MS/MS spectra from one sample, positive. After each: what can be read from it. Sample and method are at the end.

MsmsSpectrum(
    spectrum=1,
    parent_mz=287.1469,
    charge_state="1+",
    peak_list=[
    (90.9775, 19, "C3NaO2+"),
    (99.0452, 10),
    (100.0767, 7),
    (114.0916, 46, "C6H12NO+"),
    (139.0876, 7),
    (140.0719, 10),
    (145.0754, 21),
    (155.0722, 9),
    (158.1176, 115, "C8H16NO2+"),
    (179.0023, 19),
    (206.1050, 22),
    (214.0583, 337, "C9H9N3NaO2+ loss of C4H11N"),
    (215.0628, 38),
    (270.1261, 18),
    (287.1468, 1000, "C13H20N4NaO2+ (precursor)")
]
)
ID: Best ion formula, uncertain: C13H20N4NaO2+. Another ion of the same compound would help confirm this. Observed at 132 s.

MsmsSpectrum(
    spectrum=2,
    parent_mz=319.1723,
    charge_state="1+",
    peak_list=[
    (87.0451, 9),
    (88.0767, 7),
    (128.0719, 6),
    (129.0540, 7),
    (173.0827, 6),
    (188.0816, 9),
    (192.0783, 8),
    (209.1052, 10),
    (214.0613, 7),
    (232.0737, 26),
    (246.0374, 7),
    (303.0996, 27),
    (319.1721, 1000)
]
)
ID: Best ion formula, uncertain: C13H28NaO7+. Another ion of the same compound would help confirm this. Observed at 132 s.

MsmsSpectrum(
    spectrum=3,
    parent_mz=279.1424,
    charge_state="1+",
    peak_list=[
    (83.0496, 57, "C5H7O+"),
    (86.0979, 40),
    (88.0761, 146),
    (89.0611, 145, "C4H9O2+"),
    (90.0917, 43),
    (101.0612, 82, "C5H9O2+"),
    (107.0717, 42, "C4H11O3+"),
    (111.0443, 126, "C6H7O2+"),
    (125.1075, 75),
    (129.0546, 99, "C6H9O3+"),
    (149.0231, 224, "C8H5O3+"),
    (149.0729, 46),
    (151.0963, 136, "C6H15O4+"),
    (155.0700, 475),
    (156.0756, 58),
    (173.0807, 1000, "C8H13O4+"),
    (174.0840, 91),
    (217.1075, 55, "C10H17O5+ loss of C2H6O2"),
    (219.0763, 96),
    (237.0862, 48),
    (261.1328, 300, "C12H21O6+ loss of H2O"),
    (262.1364, 42)
]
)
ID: Tentatively O=C(CCCCC(=O)OCCOCCO)OCCO or a related isomer (C12H22O7, [M+H]+). Class: Fatty Acyls. Observed at 133 s.
Chance of each structure for C12H22O7 [M+H]+: O=C(CCCCC(=O)OCCOCCO)OCCO (0.27) | 6-[2-[2-(2-hydroxyethoxy)ethoxy]ethoxy]-6-oxohexanoic acid, O=C(O)CCCCC(=O)OCCOCCOCCO (0.03) | something else (0.70)

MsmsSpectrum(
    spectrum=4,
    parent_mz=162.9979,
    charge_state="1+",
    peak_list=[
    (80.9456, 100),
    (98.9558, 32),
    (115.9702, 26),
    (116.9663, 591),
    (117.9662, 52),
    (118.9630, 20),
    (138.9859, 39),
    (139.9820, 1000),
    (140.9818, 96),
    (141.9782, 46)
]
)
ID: Likely inorganic or metal-containing ion. Observed at 133 s.

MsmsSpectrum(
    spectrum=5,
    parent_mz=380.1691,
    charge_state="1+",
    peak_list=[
    (188.0822, 37),
    (189.0872, 7),
    (189.1027, 25),
    (214.0586, 95, "C9H9N3NaO2+"),
    (215.0639, 8),
    (337.1678, 6, "C17H22N4NaO2+ loss of HNCO"),
    (362.1291, 18),
    (363.1461, 32, "C18H20N4NaO3+ loss of NH3"),
    (364.1465, 6),
    (380.1697, 1000, "C18H23N5NaO3+ (precursor)")
]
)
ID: C18H23N5NaO3+; most likely C18H23N5O3 as [M+Na]+. No structure assigned. Another ion of the same compound would help confirm this. Observed at 133 s.

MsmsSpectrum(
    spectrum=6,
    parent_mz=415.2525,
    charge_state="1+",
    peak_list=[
    (81.0704, 89, "C6H9+"),
    (84.0821, 65),
    (87.0447, 84, "C4H7O2+"),
    (89.0602, 923, "C4H9O2+"),
    (90.0643, 43),
    (99.0444, 81, "C5H7O2+"),
    (102.0927, 67),
    (103.0765, 22),
    (107.0720, 44, "C4H11O3+"),
    (115.0407, 52, "C5H7O3+"),
    (123.1169, 335, "C9H15+"),
    (133.0859, 590),
    (134.0903, 35),
    (136.0627, 27),
    (145.0515, 79, "C6H9O4+"),
    (159.0652, 203, "C7H11O4+"),
    (176.0940, 40),
    (177.1123, 141, "C8H17O4+"),
    (202.1070, 405),
    (216.1227, 1000),
    (217.1298, 81),
    (242.1414, 32)
]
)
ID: Ion formula C18H39O10+; adduct and structure open. Class: Organooxygen compounds. Observed at 134 s.

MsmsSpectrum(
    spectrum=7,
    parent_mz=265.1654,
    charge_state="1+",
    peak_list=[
    (75.1003, 235),
    (83.0858, 27, "C6H11+"),
    (84.0448, 35, "C4H6NO+"),
    (88.0761, 44, "C4H10NO+"),
    (89.0600, 36),
    (100.0760, 663, "C5H10NO+"),
    (101.0793, 40),
    (102.0551, 56, "C4H8NO2+"),
    (103.0757, 113, "C5H11O2+"),
    (149.0706, 51, "C8H9N2O+"),
    (167.0811, 51, "C8H11N2O2+ loss of C5H10N2"),
    (175.0499, 43),
    (184.1329, 110, "C10H18NO2+ loss of C3H3N3"),
    (192.0764, 75, "C9H10N3O2+ loss of C4H11N"),
    (220.1075, 40, "C11H14N3O2+ loss of C2H7N"),
    (223.1071, 20),
    (248.1389, 377, "C13H18N3O2+ loss of NH3"),
    (249.1422, 73),
    (265.1654, 1000, "C13H21N4O2+ (precursor)")
]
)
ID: C13H21N4O2+; most likely C13H20N4O2 as [M+H]+. No structure assigned. Class: Benzene and substituted derivatives. Observed at 134 s.

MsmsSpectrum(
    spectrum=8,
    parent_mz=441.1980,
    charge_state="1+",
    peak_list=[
    (100.1132, 7),
    (103.0767, 7),
    (140.0700, 8),
    (141.1147, 6),
    (141.1553, 5),
    (288.2446, 6),
    (293.1421, 37, "C17H17N4O+"),
    (294.1436, 7),
    (319.0814, 13),
    (319.1159, 222, "C16H16N4NaO2+"),
    (320.1198, 52),
    (441.2003, 1000, "C23H26N6NaO2+ (precursor)")
]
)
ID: C23H26N6NaO2+; most likely C23H26N6O2 as [M+Na]+. No structure assigned. Another ion of the same compound would help confirm this. Observed at 135 s.

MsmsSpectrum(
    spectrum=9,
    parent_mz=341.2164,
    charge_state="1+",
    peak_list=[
    (87.0444, 37),
    (89.0601, 887, "C4H9O2+"),
    (90.0635, 48),
    (103.0756, 1000, "C5H11O2+"),
    (104.0790, 57),
    (133.0858, 452),
    (134.0892, 37),
    (147.1014, 249, "C7H15O3+"),
    (148.1045, 25),
    (177.1120, 90, "C8H17O4+"),
    (341.2159, 27, "C15H33O8+ (precursor)")
]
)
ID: Tentatively COCCOCCOCCOCCOCCOCCOCCO or a related isomer (C15H32O8, [M+H]+). Class: Organooxygen compounds. Observed at 135 s.
Chance of each structure for C15H32O8 [M+H]+: COCCOCCOCCOCCOCCOCCOCCO (0.41) | something else (0.59)

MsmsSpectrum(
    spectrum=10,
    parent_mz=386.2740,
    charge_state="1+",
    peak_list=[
    (87.0445, 65, "C4H7O2+"),
    (89.0601, 765, "C4H9O2+"),
    (90.0634, 34),
    (103.0393, 100, "C4H7O3+"),
    (103.0756, 1000, "C5H11O2+"),
    (104.0788, 64),
    (107.0705, 23),
    (133.0858, 721),
    (134.0888, 46),
    (147.1014, 521, "C7H15O3+"),
    (148.1048, 53),
    (177.1120, 227, "C8H17O4+"),
    (178.1159, 24),
    (193.0970, 73),
    (221.1378, 34),
    (239.1488, 50, "C10H23O6+"),
    (253.1635, 45, "C11H25O6+"),
    (283.1751, 26),
    (297.1914, 34),
    (341.2164, 834, "C15H33O8+ loss of C2H7N"),
    (342.2194, 181),
    (386.2742, 546, "C17H40NO8+ (precursor)")
]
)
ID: Best ion formula, uncertain: C17H40NO8+. Observed at 135 s.

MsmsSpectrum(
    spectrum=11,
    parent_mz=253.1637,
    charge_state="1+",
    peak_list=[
    (87.0444, 33),
    (89.0601, 722, "C4H9O2+"),
    (90.0634, 47),
    (103.0756, 1000, "C5H11O2+"),
    (104.0788, 69),
    (106.0654, 48),
    (107.0704, 38),
    (121.0762, 31),
    (123.0916, 87),
    (124.0757, 29),
    (133.0859, 338),
    (134.0894, 31),
    (139.0308, 63),
    (147.1014, 158, "C7H15O3+"),
    (149.0709, 188),
    (165.1120, 22),
    (175.0865, 23),
    (177.1119, 41, "C8H17O4+ loss of C3H8O2"),
    (180.1078, 27),
    (219.1126, 59),
    (237.1232, 35),
    (253.1639, 96, "C11H25O6+ (precursor)")
]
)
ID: Likely 2,5,8,11,14-Pentaoxahexadecan-16-ol, COCCOCCOCCOCCOCCO or a close isomer (C11H24O6, [M+H]+). Class: Organooxygen compounds. Observed at 136 s.
Chance of each structure for C11H24O6 [M+H]+: 2,5,8,11,14-Pentaoxahexadecan-16-ol, COCCOCCOCCOCCOCCO (0.41) | something else (0.59)

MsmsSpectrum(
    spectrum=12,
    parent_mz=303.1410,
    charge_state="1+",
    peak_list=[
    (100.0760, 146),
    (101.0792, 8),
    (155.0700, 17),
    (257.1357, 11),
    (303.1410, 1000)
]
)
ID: Ion formula C12H24NaO7+; adduct and structure open. Another ion of the same compound would help confirm this. Observed at 137 s.

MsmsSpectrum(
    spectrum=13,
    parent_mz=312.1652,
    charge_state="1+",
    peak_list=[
    (87.0445, 134, "C4H7O2+"),
    (89.0602, 935, "C4H9O2+"),
    (103.0757, 774, "C5H11O2+"),
    (108.0697, 46),
    (117.0548, 192, "C5H9O3+"),
    (123.0918, 1000),
    (133.0859, 854),
    (134.0909, 44),
    (147.1034, 180, "C7H15O3+"),
    (149.0708, 196),
    (151.0984, 60, "C6H15O4+"),
    (165.1034, 75),
    (165.1140, 128, "C7H17O4+"),
    (175.0601, 49),
    (177.1119, 187, "C8H17O4+"),
    (193.0972, 267),
    (195.1228, 49, "C8H19O5+"),
    (239.1486, 977, "C10H23O6+ loss of C2H3NO2"),
    (240.1518, 124),
    (266.1690, 71),
    (267.1433, 220, "C11H23O7+ loss of CH3NO"),
    (297.1903, 228)
]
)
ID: Best ion formula, uncertain: C12H26NO8+. Another ion of the same compound would help confirm this. Observed at 137 s.

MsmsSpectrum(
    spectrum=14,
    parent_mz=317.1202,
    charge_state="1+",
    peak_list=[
    (126.0928, 13),
    (245.0995, 17, "C9H18NaO6+ loss of C3H4O2"),
    (271.1182, 5, "C11H20NaO6+ loss of CH2O2"),
    (317.1203, 1000, "C12H22NaO8+ (precursor)")
]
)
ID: C12H22NaO8+; most likely C12H22O8 as [M+Na]+. No structure assigned. A better scan would help confirm this. Observed at 138 s.
Chance of each structure for C12H22O8 [M+Na]+: O=C(O)CCOCCOCCOCCOCCC(=O)O (0.30) | C=CC(=O)OCC(O)COCC(O)COCC(O)CO (0.05) | something else (0.65)

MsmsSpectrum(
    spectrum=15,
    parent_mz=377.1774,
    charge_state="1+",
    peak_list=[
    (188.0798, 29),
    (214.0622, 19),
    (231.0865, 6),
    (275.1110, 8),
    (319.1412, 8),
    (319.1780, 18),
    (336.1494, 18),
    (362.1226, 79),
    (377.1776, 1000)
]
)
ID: Ion formula C15H30NaO9+; adduct and structure open. Another ion of the same compound would help confirm this. Observed at 138 s.

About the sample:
Organism or sample type: Homo sapiens
Mass spectrometer: Q Exactive
Study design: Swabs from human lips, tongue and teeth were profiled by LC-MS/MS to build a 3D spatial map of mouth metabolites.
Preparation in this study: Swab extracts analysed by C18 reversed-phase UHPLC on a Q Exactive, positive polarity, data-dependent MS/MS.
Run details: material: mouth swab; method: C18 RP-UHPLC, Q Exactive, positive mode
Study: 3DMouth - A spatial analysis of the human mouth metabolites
